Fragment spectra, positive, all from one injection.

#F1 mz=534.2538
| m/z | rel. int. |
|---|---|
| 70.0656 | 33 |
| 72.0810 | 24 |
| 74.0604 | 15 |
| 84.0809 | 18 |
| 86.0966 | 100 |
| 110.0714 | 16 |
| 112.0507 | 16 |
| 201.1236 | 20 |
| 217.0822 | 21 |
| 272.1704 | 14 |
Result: Fragments with one fitting formula: 86.0966 C5H12N+, 84.0809 C5H10N+, 74.0604 C3H8NO+, 72.0810 C4H10N+, 70.0656 C4H8N+. Often a marker: 86.0966 (leucine or isoleucine immonium), 84.0809 (lysine or pipecolate immonium), 70.0656 (proline immonium); isomers are possible. Elutes at 0.9 min.

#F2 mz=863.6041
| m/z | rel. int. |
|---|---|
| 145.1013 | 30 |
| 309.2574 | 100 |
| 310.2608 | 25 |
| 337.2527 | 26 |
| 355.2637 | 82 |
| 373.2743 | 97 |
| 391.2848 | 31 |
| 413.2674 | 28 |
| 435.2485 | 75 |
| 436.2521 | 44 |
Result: Fragments with one fitting formula: 145.1013 C11H13+. Elutes at 4.7 min.

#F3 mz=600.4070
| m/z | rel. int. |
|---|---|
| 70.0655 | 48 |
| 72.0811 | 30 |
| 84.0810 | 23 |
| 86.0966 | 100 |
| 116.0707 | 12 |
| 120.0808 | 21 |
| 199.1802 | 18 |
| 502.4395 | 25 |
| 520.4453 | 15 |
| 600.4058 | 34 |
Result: Fragments with one fitting formula: 116.0707 C5H10NO2+, 86.0966 C5H12N+, 84.0810 C5H10N+, 72.0811 C4H10N+, 70.0655 C4H8N+. Often a marker: 86.0966 (leucine or isoleucine immonium), 84.0810 (lysine or pipecolate immonium), 70.0655 (proline immonium); isomers are possible. Elutes at 3.1 min.

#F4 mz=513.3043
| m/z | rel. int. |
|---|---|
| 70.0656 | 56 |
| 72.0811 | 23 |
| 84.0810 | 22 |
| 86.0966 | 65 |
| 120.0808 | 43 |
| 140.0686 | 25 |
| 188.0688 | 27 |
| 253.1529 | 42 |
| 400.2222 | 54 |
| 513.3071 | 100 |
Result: Ion C26H42N4NaO5+, likely [M+Na]+ of C26H42N4O5; structure open. This ion alone may not settle the call. Elutes at 3.2 min.
Peaks:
- 70.0656 C4H8N+
- 72.0811 C4H10N+
- 84.0810 C5H10N+
- 86.0966 C5H12N+
- 140.0686 C5H11NNaO2+
- 188.0688 C9H11NNaO2+
- 253.1529 C11H22N2NaO3+
- 513.3071 C26H42N4NaO5+ precursor

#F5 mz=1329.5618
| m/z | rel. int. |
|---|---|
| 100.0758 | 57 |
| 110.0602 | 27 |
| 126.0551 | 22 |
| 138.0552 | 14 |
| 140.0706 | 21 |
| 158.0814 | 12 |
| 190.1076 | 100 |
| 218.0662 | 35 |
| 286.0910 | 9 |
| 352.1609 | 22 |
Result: Not annotated. Elutes at 2.1 min.

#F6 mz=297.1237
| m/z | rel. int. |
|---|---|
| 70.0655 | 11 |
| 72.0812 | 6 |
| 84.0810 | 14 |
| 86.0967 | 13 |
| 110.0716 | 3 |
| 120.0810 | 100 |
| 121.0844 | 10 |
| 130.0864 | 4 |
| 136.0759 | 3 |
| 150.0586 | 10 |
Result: Fragments with one fitting formula: 86.0967 C5H12N+, 84.0810 C5H10N+, 72.0812 C4H10N+, 70.0655 C4H8N+. Elutes at 1.9 min.

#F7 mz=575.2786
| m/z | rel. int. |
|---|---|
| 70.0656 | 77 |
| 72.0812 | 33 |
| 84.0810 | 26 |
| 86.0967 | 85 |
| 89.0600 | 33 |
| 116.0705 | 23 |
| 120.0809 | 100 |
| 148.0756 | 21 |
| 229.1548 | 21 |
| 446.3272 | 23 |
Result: Fragments with one fitting formula: 116.0705 C5H10NO2+, 89.0600 C4H9O2+, 86.0967 C5H12N+, 84.0810 C5H10N+, 72.0812 C4H10N+, 70.0656 C4H8N+. Often a marker: 89.0600 (polyethylene glycol unit), 86.0967 (leucine or isoleucine immonium), 84.0810 (lysine or pipecolate immonium); isomers are possible. Elutes at 3.2 min.

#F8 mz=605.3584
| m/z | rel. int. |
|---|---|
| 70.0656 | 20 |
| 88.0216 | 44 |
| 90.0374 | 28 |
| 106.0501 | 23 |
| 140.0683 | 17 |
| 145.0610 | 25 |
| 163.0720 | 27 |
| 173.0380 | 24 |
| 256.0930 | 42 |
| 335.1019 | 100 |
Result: Fragments with one fitting formula: 145.0610 C5H9N2O3+, 106.0501 C3H8NO3+, 70.0656 C4H8N+. Often a marker: 70.0656 (proline immonium); isomers are possible. Elutes at 4.9 min.

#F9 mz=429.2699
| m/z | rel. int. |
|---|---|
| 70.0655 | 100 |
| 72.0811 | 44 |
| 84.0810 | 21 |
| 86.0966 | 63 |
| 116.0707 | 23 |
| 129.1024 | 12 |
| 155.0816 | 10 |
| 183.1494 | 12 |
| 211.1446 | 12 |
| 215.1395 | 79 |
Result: Best ion formula, uncertain: C20H37N4O6+. Elutes at 1.8 min.
Peaks:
- 70.0655 C4H8N+
- 72.0811 C4H10N+
- 84.0810 C5H10N+
- 86.0966 C5H12N+
- 116.0707 C5H10NO2+
- 129.1024 C6H13N2O+
- 155.0816 C7H11N2O2+
- 183.1494 C10H19N2O+
- 211.1446 C11H19N2O2+
- 215.1395 C10H19N2O3+

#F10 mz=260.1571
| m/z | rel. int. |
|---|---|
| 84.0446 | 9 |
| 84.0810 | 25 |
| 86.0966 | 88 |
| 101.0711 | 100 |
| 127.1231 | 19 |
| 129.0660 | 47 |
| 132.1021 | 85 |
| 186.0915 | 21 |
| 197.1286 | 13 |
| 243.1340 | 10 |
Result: Fragments with one fitting formula: 86.0966 C5H12N+. Often a marker: 86.0966 (leucine or isoleucine immonium); isomers are possible. Elutes at 0.8 min.

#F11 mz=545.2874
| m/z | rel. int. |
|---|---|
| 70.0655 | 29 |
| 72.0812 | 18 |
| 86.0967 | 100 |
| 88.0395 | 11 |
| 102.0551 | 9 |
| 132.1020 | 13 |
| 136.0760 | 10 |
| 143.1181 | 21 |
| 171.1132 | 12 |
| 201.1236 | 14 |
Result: Fragments with one fitting formula: 102.0551 C4H8NO2+, 88.0395 C3H6NO2+, 86.0967 C5H12N+, 72.0812 C4H10N+, 70.0655 C4H8N+. Often a marker: 86.0967 (leucine or isoleucine immonium), 70.0655 (proline immonium); isomers are possible. Elutes at 2.3 min.

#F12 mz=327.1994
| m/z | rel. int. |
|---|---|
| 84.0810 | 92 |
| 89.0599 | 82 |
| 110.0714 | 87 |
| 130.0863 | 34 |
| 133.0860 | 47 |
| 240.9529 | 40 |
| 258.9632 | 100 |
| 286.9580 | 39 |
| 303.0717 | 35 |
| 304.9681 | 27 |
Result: Fragments with one fitting formula: 89.0599 C4H9O2+, 84.0810 C5H10N+. Often a marker: 89.0599 (polyethylene glycol unit), 84.0810 (lysine or pipecolate immonium); isomers are possible. Elutes at 0.2 min.

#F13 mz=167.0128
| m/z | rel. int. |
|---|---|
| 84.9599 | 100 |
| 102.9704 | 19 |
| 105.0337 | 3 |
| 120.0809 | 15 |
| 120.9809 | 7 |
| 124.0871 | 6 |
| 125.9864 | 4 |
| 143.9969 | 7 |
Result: Likely calcium adduct ion: CaC5H7N2O2+. Elutes at 2.8 min.

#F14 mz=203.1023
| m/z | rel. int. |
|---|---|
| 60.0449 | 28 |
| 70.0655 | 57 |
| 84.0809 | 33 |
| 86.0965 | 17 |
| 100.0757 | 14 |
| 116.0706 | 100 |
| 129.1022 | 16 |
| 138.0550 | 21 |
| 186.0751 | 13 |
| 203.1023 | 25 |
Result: Tentatively Ser-Pro, NC(CO)C(=O)N1CCCC1C(=O)O or a related isomer (C8H14N2O4, [M+H]+). Class: Carboxylic acids and derivatives. Elutes at 0.3 min.
Peaks:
- 60.0449 C2H6NO+
- 70.0655 C4H8N+
- 84.0809 C5H10N+
- 86.0965 C5H12N+
- 100.0757 C5H10NO+
- 116.0706 C5H10NO2+ (C3H5NO2 lost)
- 129.1022 C6H13N2O+ (C2H2O3 lost)
- 138.0550 C7H8NO2+ (CH7NO2 lost)
- 203.1023 C8H15N2O4+ precursor
Structure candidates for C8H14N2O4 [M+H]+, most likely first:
- Ser-Pro, NC(CO)C(=O)N1CCCC1C(=O)O (0.65)
- something else (0.35)

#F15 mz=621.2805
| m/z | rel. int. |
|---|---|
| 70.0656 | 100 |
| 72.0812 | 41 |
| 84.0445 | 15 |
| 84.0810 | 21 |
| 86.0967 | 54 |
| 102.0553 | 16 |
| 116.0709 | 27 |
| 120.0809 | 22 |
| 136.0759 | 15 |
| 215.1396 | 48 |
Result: Fragments with one fitting formula: 116.0709 C5H10NO2+, 102.0553 C4H8NO2+, 86.0967 C5H12N+, 84.0810 C5H10N+, 84.0445 C4H6NO+, 72.0812 C4H10N+, 70.0656 C4H8N+. Often a marker: 86.0967 (leucine or isoleucine immonium), 84.0810 (lysine or pipecolate immonium), 70.0656 (proline immonium); isomers are possible. Elutes at 2.0 min.

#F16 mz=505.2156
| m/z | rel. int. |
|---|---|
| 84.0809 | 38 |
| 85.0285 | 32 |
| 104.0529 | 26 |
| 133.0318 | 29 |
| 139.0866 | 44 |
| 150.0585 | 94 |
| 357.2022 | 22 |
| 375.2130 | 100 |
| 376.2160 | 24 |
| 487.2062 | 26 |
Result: Candidate ion formulas, none certain: C29H33N2O4S+ (score 0.56, explains 92%); C21H37N4O6S2+ (score 0.12, explains 100%). If right, neutral C29H32N2O4S, [M+H]+. Under C29H33N2O4S+: assigned ions: 487.2062 C29H31N2O3S+, 375.2130 C26H31S+, 150.0585 C5H12NO2S+, 139.0866 C7H11N2O+, 133.0318 C5H9O2S+, 104.0529 C4H10NS+, 85.0285 C4H5O2+, 84.0809 C5H10N+. Mass differences fit H2O to 487.2062. Elutes at 0.3 min.

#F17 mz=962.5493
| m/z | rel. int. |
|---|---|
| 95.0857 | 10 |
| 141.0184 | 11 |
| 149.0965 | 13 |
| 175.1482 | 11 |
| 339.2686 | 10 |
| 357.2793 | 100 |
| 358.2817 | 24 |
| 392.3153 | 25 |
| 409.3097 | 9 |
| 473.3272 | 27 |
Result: Best ion formula, uncertain: C48H86NO14P2+. This ion alone may not settle the call. Elutes at 4.3 min.
Peaks:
- 95.0857 C7H11+
- 141.0184 C6H5O4+
- 149.0965 C10H13O+
- 175.1482 C13H19+
- 339.2686 C24H35O+
- 357.2793 C24H37O2+
- 392.3153 C24H42NO3+

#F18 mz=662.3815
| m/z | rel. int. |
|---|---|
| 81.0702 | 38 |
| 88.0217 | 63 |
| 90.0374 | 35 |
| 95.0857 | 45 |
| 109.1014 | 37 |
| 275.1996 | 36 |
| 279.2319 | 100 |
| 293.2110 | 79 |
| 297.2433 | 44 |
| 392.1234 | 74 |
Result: Fragments with one fitting formula: 109.1014 C8H13+, 95.0857 C7H11+, 81.0702 C6H9+. Elutes at 4.9 min.

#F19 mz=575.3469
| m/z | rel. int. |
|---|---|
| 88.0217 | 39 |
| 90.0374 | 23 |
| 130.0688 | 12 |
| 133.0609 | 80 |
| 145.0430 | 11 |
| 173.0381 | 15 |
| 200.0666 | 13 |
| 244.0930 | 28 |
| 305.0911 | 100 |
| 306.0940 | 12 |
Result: Unknown. Elutes at 4.9 min.

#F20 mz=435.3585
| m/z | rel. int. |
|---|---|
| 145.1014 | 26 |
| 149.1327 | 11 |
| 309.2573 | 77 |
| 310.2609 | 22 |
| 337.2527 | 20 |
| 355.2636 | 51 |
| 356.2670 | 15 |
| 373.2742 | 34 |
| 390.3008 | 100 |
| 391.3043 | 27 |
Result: Ion C26H47N2O3+, likely [M+NH4]+ of C26H43NO3; structure open. Class: Steroids and steroid derivatives. Elutes at 4.2 min.
Peaks:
- 145.1014 C11H13+
- 149.1327 C11H17+
- 309.2573 C23H33+
- 390.3008 C24H40NO3+ (C2H7N lost)
Structure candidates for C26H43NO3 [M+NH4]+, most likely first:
- CC(CCC(=O)N(C)C)C1CCC2C3CCC4CC(O)CCC4(C)C3CC(=O)C12C (in silico) (0.18)
- something else (0.82)

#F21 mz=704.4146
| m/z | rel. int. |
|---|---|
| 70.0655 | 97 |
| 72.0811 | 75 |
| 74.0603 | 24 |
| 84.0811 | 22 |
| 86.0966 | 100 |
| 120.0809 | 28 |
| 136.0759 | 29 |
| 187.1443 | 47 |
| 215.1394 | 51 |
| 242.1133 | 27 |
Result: Fragments with one fitting formula: 86.0966 C5H12N+, 84.0811 C5H10N+, 74.0603 C3H8NO+, 72.0811 C4H10N+, 70.0655 C4H8N+. Often a marker: 86.0966 (leucine or isoleucine immonium), 84.0811 (lysine or pipecolate immonium), 70.0655 (proline immonium); isomers are possible. Elutes at 2.6 min.

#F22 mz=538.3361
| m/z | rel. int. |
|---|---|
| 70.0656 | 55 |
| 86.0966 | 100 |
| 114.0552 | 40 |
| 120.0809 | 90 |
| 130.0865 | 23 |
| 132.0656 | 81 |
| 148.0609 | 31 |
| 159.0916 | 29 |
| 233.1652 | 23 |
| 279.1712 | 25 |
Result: Best ion formula, uncertain: C29H48NO8+. This scan alone may not settle the call. Elutes at 3.5 min.
Peaks:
- 70.0656 C4H8N+
- 86.0966 C5H12N+
- 114.0552 C5H8NO2+
- 130.0865 C6H12NO2+
- 132.0656 C5H10NO3+
- 148.0609 C5H10NO4+

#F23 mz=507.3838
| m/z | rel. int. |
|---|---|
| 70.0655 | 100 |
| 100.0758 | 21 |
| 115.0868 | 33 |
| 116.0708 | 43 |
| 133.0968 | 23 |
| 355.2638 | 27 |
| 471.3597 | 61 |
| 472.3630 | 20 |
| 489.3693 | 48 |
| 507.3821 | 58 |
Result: Fragments with one fitting formula: 133.0968 C5H13N2O2+, 116.0708 C5H10NO2+, 115.0868 C5H11N2O+, 70.0655 C4H8N+. Often a marker: 70.0655 (proline immonium); isomers are possible. Elutes at 3.9 min.

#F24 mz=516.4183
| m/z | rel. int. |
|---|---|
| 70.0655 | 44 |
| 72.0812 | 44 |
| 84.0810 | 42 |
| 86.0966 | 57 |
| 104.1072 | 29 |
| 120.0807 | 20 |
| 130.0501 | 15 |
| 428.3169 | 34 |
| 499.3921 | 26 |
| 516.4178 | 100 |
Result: Candidate ion formulas, none certain: C31H54N3O3+ (score 0.66, explains 93%). Under C31H54N3O3+: fragments: 499.3921 C31H51N2O3+, 428.3169 C27H42NO3+, 130.0501 C5H8NO3+, 104.1072 C5H14NO+, 86.0966 C5H12N+, 84.0810 C5H10N+, 72.0812 C4H10N+, 70.0655 C4H8N+. Mass differences fit NH3 to 499.3921. Elutes at 3.2 min.

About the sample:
Organism or sample type: Mus musculus
Mass spectrometer: Q Exactive
Run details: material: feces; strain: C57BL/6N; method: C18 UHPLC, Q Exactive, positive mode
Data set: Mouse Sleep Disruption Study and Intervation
